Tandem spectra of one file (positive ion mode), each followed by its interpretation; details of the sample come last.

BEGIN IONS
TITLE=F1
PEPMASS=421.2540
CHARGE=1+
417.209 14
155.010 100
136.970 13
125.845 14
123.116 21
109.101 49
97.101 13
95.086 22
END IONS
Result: Small ions: 109.101 C8H13+, 97.101 C7H13+, 95.086 C7H11+. It comes off at 2146 s.

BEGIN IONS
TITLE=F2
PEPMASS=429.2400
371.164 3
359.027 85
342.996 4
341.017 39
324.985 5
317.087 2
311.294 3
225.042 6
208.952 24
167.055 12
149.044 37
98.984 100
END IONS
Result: Reads as siloxane background ion. Confidence 0.95. It comes off at 1941 s.

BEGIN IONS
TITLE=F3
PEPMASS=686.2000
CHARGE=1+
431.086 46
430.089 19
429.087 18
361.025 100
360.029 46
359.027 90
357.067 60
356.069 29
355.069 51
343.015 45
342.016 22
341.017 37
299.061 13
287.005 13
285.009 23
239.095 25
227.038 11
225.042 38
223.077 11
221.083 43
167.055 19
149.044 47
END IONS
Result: Reads as siloxane background ion. Confidence 0.95. It comes off at 2171 s.

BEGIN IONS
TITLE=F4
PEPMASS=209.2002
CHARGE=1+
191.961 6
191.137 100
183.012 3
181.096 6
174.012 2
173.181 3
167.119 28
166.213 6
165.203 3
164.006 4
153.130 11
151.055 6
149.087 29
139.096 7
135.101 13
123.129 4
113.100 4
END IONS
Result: Composition C13H25N2+; not identified further. This scan alone may not settle the call. Some main peaks are unassigned, so the spectrum may be mixed. It comes off at 2159 s.

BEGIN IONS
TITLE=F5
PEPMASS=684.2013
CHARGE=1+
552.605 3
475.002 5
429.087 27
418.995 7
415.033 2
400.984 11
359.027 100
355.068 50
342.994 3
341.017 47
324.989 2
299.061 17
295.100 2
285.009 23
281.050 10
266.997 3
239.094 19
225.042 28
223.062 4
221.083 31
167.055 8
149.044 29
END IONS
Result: Reads as siloxane background ion. Confidence 0.95. It comes off at 2130 s.

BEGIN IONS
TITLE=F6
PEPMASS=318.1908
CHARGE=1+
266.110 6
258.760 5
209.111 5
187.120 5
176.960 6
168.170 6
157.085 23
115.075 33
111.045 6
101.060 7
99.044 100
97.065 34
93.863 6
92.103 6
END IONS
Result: C15H28NO6+; most likely C15H24O6 as [M+NH4]+. No structure assigned. Confidence 0.89. It comes off at 2150 s.
Peak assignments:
- 157.085: C8H13O3+
- 115.075: C6H11O2+
- 111.045: C6H7O2+
- 101.060: C5H9O2+
- 99.044: C5H7O2+
- 97.065: C6H9O+

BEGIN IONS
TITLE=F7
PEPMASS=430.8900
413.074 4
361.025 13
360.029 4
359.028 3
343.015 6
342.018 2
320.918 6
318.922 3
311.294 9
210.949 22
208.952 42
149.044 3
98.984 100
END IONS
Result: Reads as inorganic or metal-containing ion. Confidence 0.80. It comes off at 2183 s.

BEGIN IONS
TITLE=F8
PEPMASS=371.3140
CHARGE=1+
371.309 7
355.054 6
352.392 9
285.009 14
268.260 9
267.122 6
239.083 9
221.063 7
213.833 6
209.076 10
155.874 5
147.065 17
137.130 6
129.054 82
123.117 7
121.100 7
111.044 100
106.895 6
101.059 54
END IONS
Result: Tentatively Di(2-ethylhexyl) adipate, CCCCC(CC)COC(=O)CCCCC(=O)OCC(CC)CCCC (C22H42O4, [M+H]+). Likely class: Fatty Acyls. Confidence 0.64. It comes off at 1993 s.
Structure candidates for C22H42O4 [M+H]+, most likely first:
- Di(2-ethylhexyl) adipate, CCCCC(CC)COC(=O)CCCCC(=O)OCC(CC)CCCC 0.64
- Dioctyl adipate, CCCCCCCCOC(=O)CCCCC(=O)OCCCCCCCC 0.11
- not listed 0.25
Peak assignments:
- 147.065: C6H11O4+
- 129.054: C6H9O3+
- 123.117: C9H15+
- 121.100: C9H13+
- 111.044: C6H7O2+
- 101.059: C5H9O2+

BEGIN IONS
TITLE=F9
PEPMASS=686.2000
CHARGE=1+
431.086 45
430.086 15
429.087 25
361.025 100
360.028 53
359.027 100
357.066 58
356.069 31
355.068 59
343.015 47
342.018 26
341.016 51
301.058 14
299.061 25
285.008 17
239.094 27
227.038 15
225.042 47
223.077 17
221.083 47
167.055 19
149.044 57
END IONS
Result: Reads as siloxane background ion. Confidence 0.95. It comes off at 2108 s.

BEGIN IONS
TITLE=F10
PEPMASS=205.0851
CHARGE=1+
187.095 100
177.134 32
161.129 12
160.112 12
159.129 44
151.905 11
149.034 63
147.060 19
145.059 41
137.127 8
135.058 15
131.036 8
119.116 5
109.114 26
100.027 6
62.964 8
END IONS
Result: Composition C12H13O3+; not identified further. This scan alone may not settle the call. Some main peaks are unassigned, so the spectrum may be mixed. It comes off at 2156 s.

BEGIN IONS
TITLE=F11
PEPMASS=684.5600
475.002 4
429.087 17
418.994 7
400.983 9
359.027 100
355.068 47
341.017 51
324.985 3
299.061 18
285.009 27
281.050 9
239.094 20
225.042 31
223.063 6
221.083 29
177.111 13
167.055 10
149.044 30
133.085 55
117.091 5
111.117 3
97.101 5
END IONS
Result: Reads as siloxane background ion. Confidence 0.95. It comes off at 2001 s.

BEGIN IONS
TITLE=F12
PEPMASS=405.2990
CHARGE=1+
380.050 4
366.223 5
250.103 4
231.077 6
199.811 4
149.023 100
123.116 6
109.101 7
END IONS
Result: Ion formula probably C25H41O4+. Confidence 0.69. It comes off at 2122 s.
Peak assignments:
- 149.023: C8H5O3+
- 123.116: C9H15+
- 109.101: C8H13+

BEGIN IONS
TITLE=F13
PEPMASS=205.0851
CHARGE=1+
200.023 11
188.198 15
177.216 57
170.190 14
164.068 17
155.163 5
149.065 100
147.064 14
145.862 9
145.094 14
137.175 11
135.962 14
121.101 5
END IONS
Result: Ion formula probably C12H13O3+. This scan alone may not settle the call. Some main peaks are unassigned, so the spectrum may be mixed. It comes off at 2095 s.

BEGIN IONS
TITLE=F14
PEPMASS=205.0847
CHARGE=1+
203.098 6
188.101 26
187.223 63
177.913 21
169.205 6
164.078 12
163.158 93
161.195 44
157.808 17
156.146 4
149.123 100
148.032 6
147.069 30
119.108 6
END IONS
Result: Ion formula probably C12H13O3+. This scan alone may not settle the call. Some main peaks are unassigned, so the spectrum may be mixed. It comes off at 2026 s.

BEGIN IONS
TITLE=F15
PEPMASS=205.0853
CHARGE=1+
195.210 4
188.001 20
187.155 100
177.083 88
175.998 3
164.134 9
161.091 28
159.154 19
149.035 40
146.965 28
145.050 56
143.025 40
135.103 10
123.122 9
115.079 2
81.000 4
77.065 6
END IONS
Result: Ion formula probably C12H13O3+. This scan alone may not settle the call. Some main peaks are unassigned, so the spectrum may be mixed. It comes off at 1957 s.

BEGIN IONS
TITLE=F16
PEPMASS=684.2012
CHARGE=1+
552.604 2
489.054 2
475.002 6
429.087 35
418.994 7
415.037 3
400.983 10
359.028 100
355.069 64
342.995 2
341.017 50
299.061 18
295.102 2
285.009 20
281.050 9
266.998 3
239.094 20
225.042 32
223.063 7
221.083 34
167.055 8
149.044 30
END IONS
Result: Reads as siloxane background ion. Confidence 0.95. It comes off at 1935 s.

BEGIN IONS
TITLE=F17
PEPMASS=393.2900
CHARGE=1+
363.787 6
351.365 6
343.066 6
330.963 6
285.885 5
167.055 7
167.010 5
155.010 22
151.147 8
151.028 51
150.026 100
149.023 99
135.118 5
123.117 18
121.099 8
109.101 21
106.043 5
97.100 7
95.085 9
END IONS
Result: Small ions: 123.117 C9H15+, 109.101 C8H13+, 97.100 C7H13+, 95.085 C7H11+. It comes off at 1932 s.

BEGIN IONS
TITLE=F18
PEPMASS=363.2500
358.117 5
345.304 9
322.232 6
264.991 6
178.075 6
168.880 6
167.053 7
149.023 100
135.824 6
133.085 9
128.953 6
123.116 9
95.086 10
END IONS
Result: Small ions: 95.086 C7H11+. Tentative formulas, best first: C22H35O4+ (score 0.10, explains 46%). It comes off at 2200 s.

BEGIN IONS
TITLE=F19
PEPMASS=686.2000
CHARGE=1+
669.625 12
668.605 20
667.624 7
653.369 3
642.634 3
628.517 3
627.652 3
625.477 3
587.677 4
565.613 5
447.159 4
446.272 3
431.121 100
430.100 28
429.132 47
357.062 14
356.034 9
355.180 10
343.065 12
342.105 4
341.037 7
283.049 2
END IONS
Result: Reads as siloxane background ion. This scan alone may not settle the call. Confidence 0.93. It comes off at 1967 s.

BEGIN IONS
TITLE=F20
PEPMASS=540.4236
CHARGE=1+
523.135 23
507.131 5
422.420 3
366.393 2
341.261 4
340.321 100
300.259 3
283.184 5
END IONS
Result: Ion formula probably C31H58NO6+. Confidence 0.68. It comes off at 2017 s.
Peak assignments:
- 340.321: C21H42NO2+

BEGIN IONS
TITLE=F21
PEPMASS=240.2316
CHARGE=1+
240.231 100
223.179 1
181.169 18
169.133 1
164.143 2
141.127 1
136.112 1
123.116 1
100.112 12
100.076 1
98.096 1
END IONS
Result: Ion formula probably C15H30NO+. It comes off at 2124 s.

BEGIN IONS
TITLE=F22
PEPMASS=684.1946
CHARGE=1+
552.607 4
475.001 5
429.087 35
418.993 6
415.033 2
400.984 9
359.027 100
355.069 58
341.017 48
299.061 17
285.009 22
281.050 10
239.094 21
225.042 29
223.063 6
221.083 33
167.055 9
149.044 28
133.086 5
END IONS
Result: Reads as siloxane background ion. Confidence 0.95. It comes off at 2068 s.

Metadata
Organism or sample type: Homo sapiens
Acquired on: LTQ Orbitrap Velos
Treatment: icMERS-CoV infection
Method: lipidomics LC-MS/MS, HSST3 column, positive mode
Time: 36 h
Material: primary lung fibroblasts
Data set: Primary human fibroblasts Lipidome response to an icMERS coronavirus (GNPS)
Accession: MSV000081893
